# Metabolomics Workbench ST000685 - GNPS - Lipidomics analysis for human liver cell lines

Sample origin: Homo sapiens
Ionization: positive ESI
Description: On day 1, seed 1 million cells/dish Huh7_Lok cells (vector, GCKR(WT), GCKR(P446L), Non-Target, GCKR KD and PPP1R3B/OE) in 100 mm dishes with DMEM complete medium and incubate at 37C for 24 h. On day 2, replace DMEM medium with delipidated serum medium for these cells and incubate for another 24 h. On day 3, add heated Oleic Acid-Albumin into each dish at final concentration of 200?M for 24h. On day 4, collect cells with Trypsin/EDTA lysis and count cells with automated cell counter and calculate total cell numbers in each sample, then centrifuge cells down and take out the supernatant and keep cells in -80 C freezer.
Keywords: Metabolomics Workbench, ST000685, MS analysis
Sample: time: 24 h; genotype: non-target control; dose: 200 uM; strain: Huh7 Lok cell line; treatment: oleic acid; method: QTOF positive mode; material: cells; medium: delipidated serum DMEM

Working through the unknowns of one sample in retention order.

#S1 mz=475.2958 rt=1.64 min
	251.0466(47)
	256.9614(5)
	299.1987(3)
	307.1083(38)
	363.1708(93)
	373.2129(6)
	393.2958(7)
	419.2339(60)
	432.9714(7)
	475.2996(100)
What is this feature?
Mass differences fit C4H8 to 419.2339. Candidate ion formulas, none certain: C30H39N2O3+ (score 0.45, explains 76%).

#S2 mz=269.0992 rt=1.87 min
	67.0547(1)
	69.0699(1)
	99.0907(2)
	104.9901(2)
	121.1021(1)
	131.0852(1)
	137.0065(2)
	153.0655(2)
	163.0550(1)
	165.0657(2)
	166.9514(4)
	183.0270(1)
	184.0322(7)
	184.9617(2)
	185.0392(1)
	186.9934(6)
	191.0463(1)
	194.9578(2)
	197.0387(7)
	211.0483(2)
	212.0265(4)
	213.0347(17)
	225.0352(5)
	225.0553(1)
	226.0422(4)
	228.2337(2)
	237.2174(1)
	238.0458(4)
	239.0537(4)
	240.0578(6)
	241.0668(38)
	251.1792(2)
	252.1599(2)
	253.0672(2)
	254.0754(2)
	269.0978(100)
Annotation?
Tentatively 2,4-Diethyl-thioxanthen-9-one, CCc1cc(CC)c2sc3ccccc3c(=O)c2c1 or a related isomer (C17H16OS, [M+H]+). This spectrum alone may not be enough to confirm it.
Fragment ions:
- 184.0322 = C12H8S+•
- 213.0347 = C13H9OS+ loss of C4H8
- 225.0352 = C14H9OS+ loss of C3H8
- 226.0422 = C14H10OS+•
- 240.0578 = C15H12OS+•
- 241.0668 = C15H13OS+ loss of C2H4
- 253.0672 = C16H13OS+ loss of CH4
- 269.0978 = C17H17OS+ (precursor)
Possible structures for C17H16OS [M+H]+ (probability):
- 2,4-Diethyl-thioxanthen-9-one, CCc1cc(CC)c2sc3ccccc3c(=O)c2c1 (37%)
- other (63%)

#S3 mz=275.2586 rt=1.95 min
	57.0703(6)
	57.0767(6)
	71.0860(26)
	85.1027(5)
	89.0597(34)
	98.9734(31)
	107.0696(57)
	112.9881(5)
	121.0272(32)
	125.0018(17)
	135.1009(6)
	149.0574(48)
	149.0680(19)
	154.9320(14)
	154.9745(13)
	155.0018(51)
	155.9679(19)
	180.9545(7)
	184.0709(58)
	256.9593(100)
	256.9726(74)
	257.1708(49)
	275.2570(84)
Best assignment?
Low-mass fragments fit 135.1009 C6H15O3+, 107.0696 C4H11O3+, 89.0597 C4H9O2+, 71.0860 C5H11+, 57.0703 C4H9+. Possible markers: 89.0597 (polyethylene glycol unit).
